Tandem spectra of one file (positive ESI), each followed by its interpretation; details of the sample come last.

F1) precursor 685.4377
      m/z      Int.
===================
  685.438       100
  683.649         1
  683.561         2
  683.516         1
Tentative composition C42H63NaO4P+. This ion alone may not settle the call. tR 7.9 min.

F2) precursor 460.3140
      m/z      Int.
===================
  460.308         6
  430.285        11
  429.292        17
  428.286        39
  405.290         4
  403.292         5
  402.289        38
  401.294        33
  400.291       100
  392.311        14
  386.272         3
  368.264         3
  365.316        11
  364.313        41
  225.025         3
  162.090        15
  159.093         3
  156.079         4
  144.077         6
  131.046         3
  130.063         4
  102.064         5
Losses from the precursor: CH4O to 428.286, C2H4O2 to 400.291. tR 5.2 min.

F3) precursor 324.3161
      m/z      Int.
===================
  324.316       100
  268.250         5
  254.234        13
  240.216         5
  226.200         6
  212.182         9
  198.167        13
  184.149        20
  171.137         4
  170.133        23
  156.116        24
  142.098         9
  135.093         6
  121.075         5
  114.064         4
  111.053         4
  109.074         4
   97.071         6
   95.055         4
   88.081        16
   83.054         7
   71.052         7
Unknown. tR 5.0 min.

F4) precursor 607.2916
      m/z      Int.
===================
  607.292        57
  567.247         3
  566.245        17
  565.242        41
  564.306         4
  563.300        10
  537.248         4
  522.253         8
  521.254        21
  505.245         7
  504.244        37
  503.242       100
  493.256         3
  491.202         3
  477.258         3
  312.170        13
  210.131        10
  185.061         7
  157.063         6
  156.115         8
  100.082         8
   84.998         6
Losses from the precursor: C3H6 to 565.242, CO2 to 563.300. tR 6.3 min.

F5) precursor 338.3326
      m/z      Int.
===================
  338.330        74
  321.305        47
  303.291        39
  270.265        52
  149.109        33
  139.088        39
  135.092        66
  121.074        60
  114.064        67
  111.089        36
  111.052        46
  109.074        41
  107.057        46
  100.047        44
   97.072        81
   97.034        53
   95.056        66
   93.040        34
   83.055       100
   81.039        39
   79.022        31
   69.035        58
Losses from the precursor: NH3 to 321.305. Small ions: 135.092 C8H11N2+. tR 5.9 min.

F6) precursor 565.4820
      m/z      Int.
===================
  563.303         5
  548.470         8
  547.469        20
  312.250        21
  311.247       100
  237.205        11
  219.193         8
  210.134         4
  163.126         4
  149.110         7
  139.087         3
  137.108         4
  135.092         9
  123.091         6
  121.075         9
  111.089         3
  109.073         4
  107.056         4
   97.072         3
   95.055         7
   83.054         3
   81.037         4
Losses from the precursor: H2O to 547.469. Small ions: 135.092 C8H11N2+, 123.091 C7H11N2+. tR 6.9 min.

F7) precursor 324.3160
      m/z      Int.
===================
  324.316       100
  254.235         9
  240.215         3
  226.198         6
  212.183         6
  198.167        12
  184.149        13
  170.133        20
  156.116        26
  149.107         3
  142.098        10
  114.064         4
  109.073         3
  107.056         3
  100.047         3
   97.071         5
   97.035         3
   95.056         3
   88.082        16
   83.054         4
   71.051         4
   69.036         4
No annotation. tR 5.1 min.

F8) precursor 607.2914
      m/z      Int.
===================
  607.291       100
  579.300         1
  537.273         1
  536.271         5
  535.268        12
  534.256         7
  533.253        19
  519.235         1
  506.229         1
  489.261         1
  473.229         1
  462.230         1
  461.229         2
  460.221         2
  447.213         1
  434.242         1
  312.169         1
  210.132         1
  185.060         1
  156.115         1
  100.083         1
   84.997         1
Tentative composition C36H39N4O5+. This ion alone may not settle the call. tR 5.0 min.

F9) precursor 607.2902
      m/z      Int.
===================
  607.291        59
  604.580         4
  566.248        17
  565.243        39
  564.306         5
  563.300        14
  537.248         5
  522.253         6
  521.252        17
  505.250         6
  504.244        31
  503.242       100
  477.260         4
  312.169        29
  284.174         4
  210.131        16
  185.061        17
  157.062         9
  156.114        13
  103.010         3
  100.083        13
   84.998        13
Losses from the precursor: C3H6 to 565.243, CO2 to 563.300. tR 6.3 min.

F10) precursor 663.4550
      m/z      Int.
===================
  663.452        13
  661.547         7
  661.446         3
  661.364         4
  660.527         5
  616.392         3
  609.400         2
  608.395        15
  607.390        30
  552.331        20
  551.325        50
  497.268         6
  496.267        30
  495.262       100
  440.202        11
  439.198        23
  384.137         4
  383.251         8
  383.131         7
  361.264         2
The ion is C42H64O4P+. A better scan would help confirm this. tR 8.0 min.

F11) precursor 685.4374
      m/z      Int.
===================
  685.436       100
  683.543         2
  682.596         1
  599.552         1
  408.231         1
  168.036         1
Tentative composition C42H63NaO4P+. This ion alone may not settle the call. tR 7.9 min.

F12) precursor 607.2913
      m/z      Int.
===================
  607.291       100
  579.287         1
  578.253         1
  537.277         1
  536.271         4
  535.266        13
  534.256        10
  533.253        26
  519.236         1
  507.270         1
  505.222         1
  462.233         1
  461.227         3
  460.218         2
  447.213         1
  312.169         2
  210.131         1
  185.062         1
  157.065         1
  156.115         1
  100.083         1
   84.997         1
Tentative composition C36H39N4O5+. This ion alone may not settle the call. tR 5.0 min.

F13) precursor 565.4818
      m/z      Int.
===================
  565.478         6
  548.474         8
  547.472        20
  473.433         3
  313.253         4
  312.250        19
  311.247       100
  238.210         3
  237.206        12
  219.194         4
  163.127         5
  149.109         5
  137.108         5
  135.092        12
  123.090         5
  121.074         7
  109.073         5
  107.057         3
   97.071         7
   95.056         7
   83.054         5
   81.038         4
Losses from the precursor: H2O to 547.472. Small ions: 135.092 C8H11N2+. tR 6.9 min.

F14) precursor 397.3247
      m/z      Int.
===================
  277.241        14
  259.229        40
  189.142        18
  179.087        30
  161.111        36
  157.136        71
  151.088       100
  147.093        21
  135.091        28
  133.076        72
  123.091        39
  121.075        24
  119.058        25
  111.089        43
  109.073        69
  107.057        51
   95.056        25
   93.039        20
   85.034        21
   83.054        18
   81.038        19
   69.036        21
Small ions: 135.091 C8H11N2+, 133.076 C8H9N2+, 123.091 C7H11N2+. tR 5.4 min.

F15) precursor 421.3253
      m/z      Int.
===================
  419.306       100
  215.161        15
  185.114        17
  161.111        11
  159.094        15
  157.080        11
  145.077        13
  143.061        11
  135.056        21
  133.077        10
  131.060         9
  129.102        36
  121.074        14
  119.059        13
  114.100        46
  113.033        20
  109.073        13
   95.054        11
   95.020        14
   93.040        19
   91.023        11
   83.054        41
Small ions: 131.060 C8H7N2+, 129.102 C6H13N2O+. tR 5.3 min.

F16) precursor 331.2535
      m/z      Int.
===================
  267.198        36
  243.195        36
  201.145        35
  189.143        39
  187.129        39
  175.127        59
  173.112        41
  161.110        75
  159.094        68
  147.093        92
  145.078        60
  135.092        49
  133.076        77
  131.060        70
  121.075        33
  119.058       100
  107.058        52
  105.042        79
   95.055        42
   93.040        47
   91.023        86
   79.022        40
Small ions: 131.060 C8H7N2+. tR 5.3 min.

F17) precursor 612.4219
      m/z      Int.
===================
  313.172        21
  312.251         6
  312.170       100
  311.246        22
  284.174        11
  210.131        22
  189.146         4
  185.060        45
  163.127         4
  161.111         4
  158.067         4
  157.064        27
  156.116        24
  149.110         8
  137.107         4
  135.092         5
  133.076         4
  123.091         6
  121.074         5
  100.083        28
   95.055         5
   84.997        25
Small ions: 135.092 C8H11N2+, 123.091 C7H11N2+. tR 7.1 min.

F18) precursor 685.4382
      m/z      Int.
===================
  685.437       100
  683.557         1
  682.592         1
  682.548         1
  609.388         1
Tentative composition C42H63NaO4P+. This ion alone may not settle the call. tR 7.9 min.

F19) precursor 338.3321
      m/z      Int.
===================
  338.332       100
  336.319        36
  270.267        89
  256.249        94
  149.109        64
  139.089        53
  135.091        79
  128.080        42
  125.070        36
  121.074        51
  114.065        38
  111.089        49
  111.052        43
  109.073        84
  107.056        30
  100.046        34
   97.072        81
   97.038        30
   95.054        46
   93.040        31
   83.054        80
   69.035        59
Small ions: 135.091 C8H11N2+. tR 5.8 min.

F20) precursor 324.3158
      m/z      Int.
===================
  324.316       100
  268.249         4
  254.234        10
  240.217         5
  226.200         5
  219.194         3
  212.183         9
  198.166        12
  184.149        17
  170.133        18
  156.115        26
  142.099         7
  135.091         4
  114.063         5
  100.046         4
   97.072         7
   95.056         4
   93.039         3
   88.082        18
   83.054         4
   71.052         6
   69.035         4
Unassigned. tR 5.0 min.

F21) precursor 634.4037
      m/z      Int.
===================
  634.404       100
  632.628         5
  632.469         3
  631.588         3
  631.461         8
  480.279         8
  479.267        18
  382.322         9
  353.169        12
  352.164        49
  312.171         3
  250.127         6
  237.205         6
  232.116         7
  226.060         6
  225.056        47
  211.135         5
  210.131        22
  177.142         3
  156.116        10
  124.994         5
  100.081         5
Not annotated. tR 7.0 min.

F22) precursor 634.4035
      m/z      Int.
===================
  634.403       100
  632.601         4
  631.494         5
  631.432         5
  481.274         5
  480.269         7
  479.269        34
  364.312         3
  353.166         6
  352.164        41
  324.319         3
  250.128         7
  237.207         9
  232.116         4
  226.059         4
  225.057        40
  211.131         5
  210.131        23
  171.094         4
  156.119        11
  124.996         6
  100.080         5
Unknown. tR 7.0 min.

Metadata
Source: Moorena bouillonii
Instrument: impact HD
Setting: Palmyra Atoll
Latitude and longitude as deposited: 5.90 N, 162.12 W
Material: cyanobacterial biomass
Shrimp association: shrimp
Extract: dichloromethane-methanol (2:1)
Title: Moorena bouillonii extracts
